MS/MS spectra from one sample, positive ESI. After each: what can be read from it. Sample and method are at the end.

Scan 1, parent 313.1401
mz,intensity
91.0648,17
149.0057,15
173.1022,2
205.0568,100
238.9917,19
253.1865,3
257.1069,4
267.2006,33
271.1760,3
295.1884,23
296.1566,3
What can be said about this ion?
The ion is C19H21O4+. This scan alone may not settle the call. Some main peaks are unassigned, so the spectrum may be mixed. Elutes at 13.4 min.

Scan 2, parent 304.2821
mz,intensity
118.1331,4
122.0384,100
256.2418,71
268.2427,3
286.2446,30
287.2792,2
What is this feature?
Tentative composition C17H38NO3+. This scan alone may not settle the call. Elutes at 13.8 min.

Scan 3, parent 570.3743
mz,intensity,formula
107.0483,6,C7H7O+
121.0640,2,
133.0637,7,C9H9O+
135.0794,100,C9H11O+
136.0827,32,
147.0791,3,
161.0947,3,
173.0947,9,C12H13O+
174.0978,4,
191.1055,3,
285.1462,13,C18H21O3+
286.1497,13,
325.1772,10,C21H25O3+
326.1806,15,
Best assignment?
Tentative composition C34H52NO6+. Another ion of the same compound would help confirm this. Confidence 0.60. Elutes at 12.7 min.

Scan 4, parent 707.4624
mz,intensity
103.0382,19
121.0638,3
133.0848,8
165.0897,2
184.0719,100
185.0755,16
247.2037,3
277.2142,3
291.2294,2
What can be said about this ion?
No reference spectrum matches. No confident formula. Low-mass fragments fit 133.0848 C6H13O3+, 103.0382 C4H7O3+. Elutes at 13.2 min.

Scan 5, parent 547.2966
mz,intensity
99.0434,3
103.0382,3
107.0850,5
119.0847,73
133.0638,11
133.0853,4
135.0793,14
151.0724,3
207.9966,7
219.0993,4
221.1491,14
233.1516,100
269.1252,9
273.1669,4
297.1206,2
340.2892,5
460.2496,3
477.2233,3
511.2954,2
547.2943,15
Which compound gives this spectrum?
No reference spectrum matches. No confident formula. Low-mass fragments fit 135.0793 C9H11O+, 119.0847 C9H11+. Elutes at 13.0 min.

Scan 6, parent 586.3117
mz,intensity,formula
107.0483,2,
133.0637,3,
135.0793,100,C9H11O+
173.0947,9,C12H13O+
191.1051,34,C12H15O2+
285.1462,23,C18H21O3+
325.1771,27,C21H25O3+
419.2180,10,C27H31O4+
475.2440,7,C30H35O5+
569.2852,26,C36H41O6+ (loss of NH3)
What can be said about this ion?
[M+NH4]+ of C36H40O6; a weak lead is CC(C)(c1ccc(O)cc1)c1ccc(OCC(O)COc2ccc(C(C)(C)c3ccc(OCC4CO4)cc3)cc2)cc1 or something close to it. Class: Benzene and substituted derivatives. Confidence 0.50. Elutes at 12.6 min.
Structure candidates for C36H40O6 [M+NH4]+, most likely first: CC(C)(c1ccc(O)cc1)c1ccc(OCC(O)COc2ccc(C(C)(C)c3ccc(OCC4CO4)cc3)cc2)cc1, p=0.22; CC1(C)c2ccc(cc2)OCC(O)COc2ccc(cc2)C(C)(C)c2ccc(cc2)OCC(O)COc2ccc1cc2, p=0.22; none of these, p=0.56

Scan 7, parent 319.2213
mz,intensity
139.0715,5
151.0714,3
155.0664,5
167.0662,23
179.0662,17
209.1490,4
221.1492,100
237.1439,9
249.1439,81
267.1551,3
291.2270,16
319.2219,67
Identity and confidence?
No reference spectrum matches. Tentative formulas, best first: C18H32NaO3+ 0.15. Losses from the precursor: CO to 291.2270. Elutes at 13.5 min.

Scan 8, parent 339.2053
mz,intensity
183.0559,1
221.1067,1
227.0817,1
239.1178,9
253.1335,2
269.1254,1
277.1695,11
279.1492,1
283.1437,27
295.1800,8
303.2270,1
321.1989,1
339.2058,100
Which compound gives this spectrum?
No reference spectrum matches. Tentative formulas, best first: C19H32O3P+ 0.21; C20H32ClO2+ 0.09. Losses from the precursor: C4H8 to 283.1437. Elutes at 13.5 min.

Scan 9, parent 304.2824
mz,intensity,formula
102.0543,2,C4H8NO2+
104.0698,1,
106.0854,2,C4H12NO2+
116.0697,1,
118.0854,7,C5H12NO2+
120.0646,1,
122.0803,36,C4H12NO3+
191.0688,4,
192.0723,1,
247.1311,2,
248.1358,1,
256.2615,22,C16H34NO+ (loss of CH4O2)
257.2648,1,
286.2718,5,C17H36NO2+ (loss of H2O)
304.2821,100,precursor
Annotation?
[M+H]+ of C17H37NO3; a weak lead is N,N-bis(2-hydroxyethyl)tridecan-1-amine oxide, CCCCCCCCCCCCC[N+]([O-])(CCO)CCO or something close to it. Class: Organonitrogen compounds. Confidence 0.51. Elutes at 12.8 min.
Structure candidates for C17H37NO3 [M+H]+, most likely first: N,N-bis(2-hydroxyethyl)tridecan-1-amine oxide, CCCCCCCCCCCCC[N+]([O-])(CCO)CCO, p=0.38; none of these, p=0.62

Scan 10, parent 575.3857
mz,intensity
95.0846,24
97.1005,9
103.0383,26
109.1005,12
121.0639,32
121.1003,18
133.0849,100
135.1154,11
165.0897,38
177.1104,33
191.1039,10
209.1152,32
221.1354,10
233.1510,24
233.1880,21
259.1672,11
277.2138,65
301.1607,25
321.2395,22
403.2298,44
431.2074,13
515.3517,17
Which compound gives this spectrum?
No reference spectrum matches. Tentative formulas, best first: C29H55N2O9+ 0.45. Low-mass fragments fit 135.1154 C10H15+, 133.0849 C6H13O3+, 121.1003 C9H13+, 121.0639 C8H9O+, 109.1005 C8H13+, 103.0383 C4H7O3+, 97.1005 C7H13+, 95.0846 C7H11+. Elutes at 13.6 min.

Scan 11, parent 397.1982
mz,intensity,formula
95.0484,13,C6H7O+
101.0226,30,C4H5O3+
107.0847,16,C8H11+
111.0431,9,C6H7O2+
113.0587,4,C6H9O2+
115.0382,3,
119.0846,59,C9H11+
129.0535,11,C6H9O3+
133.0637,44,C9H9O+
133.1000,6,C10H13+
135.0793,100,C9H11O+
145.0999,9,C11H13+
149.0947,13,C10H13O+
157.0998,8,C12H13+
161.0948,10,C11H13O+
171.1154,8,C13H15+
173.0944,4,
199.1100,8,C14H15O+
207.0998,55,C12H15O3+
263.1255,9,C15H19O4+
Identity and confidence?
Tentative composition C24H29O5+. Confidence 0.58. Elutes at 14.1 min.
Structure candidates for C24H30O6 [M+H-H2O]+, most likely first: Dimethyldibenzylidene sorbitol, Cc1ccc(C2OC3COC(c4ccc(C)c(C)c4)OC3C(C(O)CO)O2)cc1C, p=0.10; Cc1cc(C)cc(C2OC3COC(c4cc(C)cc(C)c4)OC3C(C(O)CO)O2)c1, p=0.03; none of these, p=0.87

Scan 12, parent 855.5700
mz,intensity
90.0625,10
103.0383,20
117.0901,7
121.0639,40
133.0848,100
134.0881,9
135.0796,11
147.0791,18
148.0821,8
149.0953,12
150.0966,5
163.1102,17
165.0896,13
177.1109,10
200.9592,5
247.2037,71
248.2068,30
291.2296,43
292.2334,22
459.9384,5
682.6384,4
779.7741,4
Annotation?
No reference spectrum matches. No confident formula. Low-mass fragments fit 149.0953 C10H13O+, 135.0796 C9H11O+, 133.0848 C6H13O3+, 121.0639 C8H9O+, 117.0901 C6H13O2+, 103.0383 C4H7O3+. Elutes at 13.9 min.

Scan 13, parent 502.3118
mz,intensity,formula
101.0591,29,C5H9O2+
119.0845,100,C9H11+
121.0277,26,C7H5O2+
121.0643,26,C8H9O+
127.8652,13,
129.0544,19,C6H9O3+
133.0630,17,C9H9O+
133.0849,29,
135.0798,38,C9H11O+
233.0344,13,
233.1523,20,C15H21O2+
264.2669,24,C18H34N+
287.2738,14,
299.2481,13,
318.3168,13,
333.1414,13,
334.2460,18,
361.2718,32,C23H37O3+
386.2151,17,
431.3089,80,
432.3110,32,
475.0351,15,
What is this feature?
Tentative composition C29H44NO6+. This scan alone may not settle the call. Confidence 0.78. Elutes at 13.0 min.

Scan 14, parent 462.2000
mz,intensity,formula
97.0276,3,
119.0847,100,C9H11+
120.0878,51,
121.0910,11,
133.0638,36,C9H9O+
134.0670,23,
135.0792,11,C9H11O+
136.0818,4,
150.0660,4,C7H8N3O+
151.0758,3,
159.0797,2,
173.0950,2,
347.2527,10,
348.2565,5,
391.2780,47,
392.2817,24,
415.3146,3,
What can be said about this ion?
Tentative composition C26H28N3O5+. This scan alone may not settle the call. Confidence 0.74. Elutes at 12.9 min.

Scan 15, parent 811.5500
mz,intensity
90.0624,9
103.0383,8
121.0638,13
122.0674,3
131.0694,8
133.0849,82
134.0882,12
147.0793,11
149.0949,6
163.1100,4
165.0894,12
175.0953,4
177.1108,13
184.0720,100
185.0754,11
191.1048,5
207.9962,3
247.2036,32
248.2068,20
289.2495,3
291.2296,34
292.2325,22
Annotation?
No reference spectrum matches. No confident formula. Low-mass fragments fit 149.0949 C10H13O+, 133.0849 C6H13O3+, 131.0694 C6H11O3+, 121.0638 C8H9O+, 103.0383 C4H7O3+. Elutes at 14.1 min.

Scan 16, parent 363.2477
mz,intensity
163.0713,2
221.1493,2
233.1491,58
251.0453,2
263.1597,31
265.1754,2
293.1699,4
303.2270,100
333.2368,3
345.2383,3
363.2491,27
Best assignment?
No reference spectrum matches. Tentative formulas, best first: C20H36NaO4+ 0.26; C20H34F3O2+ 0.10. Losses from the precursor: C2H4O2 to 303.2270. Elutes at 14.1 min.

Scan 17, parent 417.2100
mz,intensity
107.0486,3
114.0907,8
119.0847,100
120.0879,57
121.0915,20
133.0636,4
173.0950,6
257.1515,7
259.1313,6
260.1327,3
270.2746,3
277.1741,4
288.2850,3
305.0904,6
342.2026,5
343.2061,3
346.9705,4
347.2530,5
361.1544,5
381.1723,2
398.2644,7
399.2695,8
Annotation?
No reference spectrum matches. Tentative formulas, best first: C21H29N4O5+ 0.12. Low-mass fragments fit 119.0847 C9H11+, 114.0907 C6H12NO+. Elutes at 13.0 min.

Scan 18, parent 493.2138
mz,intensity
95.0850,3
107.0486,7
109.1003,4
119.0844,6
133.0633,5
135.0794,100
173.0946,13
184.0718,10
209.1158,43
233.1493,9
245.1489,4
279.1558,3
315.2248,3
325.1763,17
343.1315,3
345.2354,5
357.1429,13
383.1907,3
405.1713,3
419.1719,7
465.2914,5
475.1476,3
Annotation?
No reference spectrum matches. No confident formula. Low-mass fragments fit 135.0794 C9H11O+, 119.0844 C9H11+, 107.0486 C7H7O+. Elutes at 12.6 min.

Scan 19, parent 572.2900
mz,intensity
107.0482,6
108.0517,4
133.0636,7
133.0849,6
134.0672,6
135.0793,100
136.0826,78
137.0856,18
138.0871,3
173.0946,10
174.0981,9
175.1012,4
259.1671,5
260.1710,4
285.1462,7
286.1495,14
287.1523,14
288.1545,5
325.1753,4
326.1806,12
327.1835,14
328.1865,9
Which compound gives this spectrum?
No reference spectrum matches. No confident formula. Low-mass fragments fit 135.0793 C9H11O+, 133.0849 C6H13O3+, 107.0482 C7H7O+. Elutes at 13.1 min.

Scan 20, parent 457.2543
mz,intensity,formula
119.0848,47,C9H11+
133.1003,18,C10H13+
135.0795,3,
161.1314,100,C12H17+
175.1105,3,
Identity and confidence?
Tentative composition C27H37O6+. This scan alone may not settle the call. Confidence 0.69. Elutes at 13.1 min.

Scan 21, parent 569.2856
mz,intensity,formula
107.0485,5,C7H7O+
133.0640,7,C9H9O+
135.0795,100,C9H11O+
161.0950,2,
173.0949,11,C12H13O+
191.1055,3,
285.1467,21,C18H21O3+
325.1777,20,C21H25O3+
Identity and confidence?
[M+H]+ of C36H40O6; a weak lead is CC(C)(c1ccc(O)cc1)c1ccc(OCC(O)COc2ccc(C(C)(C)c3ccc(OCC4CO4)cc3)cc2)cc1 or something close to it. Confidence 0.51. Elutes at 12.7 min.
Structure candidates for C36H40O6 [M+H]+, most likely first: CC1(C)c2ccc(cc2)OCC(O)COc2ccc(cc2)C(C)(C)c2ccc(cc2)OCC(O)COc2ccc1cc2, p=0.30; CC(C)(c1ccc(O)cc1)c1ccc(OCC(O)COc2ccc(C(C)(C)c3ccc(OCC4CO4)cc3)cc2)cc1, p=0.25; none of these, p=0.45

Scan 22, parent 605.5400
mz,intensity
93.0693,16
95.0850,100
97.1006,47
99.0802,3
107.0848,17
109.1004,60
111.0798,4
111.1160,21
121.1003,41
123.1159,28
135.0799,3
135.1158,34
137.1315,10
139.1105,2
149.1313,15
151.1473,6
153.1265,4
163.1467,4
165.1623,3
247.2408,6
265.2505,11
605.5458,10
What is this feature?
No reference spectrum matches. Tentative formulas, best first: C34H73N2O6+ 0.19. Low-mass fragments fit 151.1473 C11H19+, 149.1313 C11H17+, 137.1315 C10H17+, 135.1158 C10H15+, 123.1159 C9H15+, 121.1003 C9H13+, 111.1160 C8H15+, 109.1004 C8H13+, 107.0848 C8H11+, 97.1006 C7H13+, 95.0850 C7H11+, 93.0693 C7H9+. Elutes at 13.4 min.

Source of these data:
Source: Homo sapiens
MS platform: LTQ Orbitrap Velos
Preparation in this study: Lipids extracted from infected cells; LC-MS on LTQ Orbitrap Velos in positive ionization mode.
Run details: dose: MOI 5; time: 24 h post-infection; treatment: icSARS-CoV infection; strain: 2B4; material: cells; method: lipidomics, positive ionization, LTQ Orbitrap Velos
Project: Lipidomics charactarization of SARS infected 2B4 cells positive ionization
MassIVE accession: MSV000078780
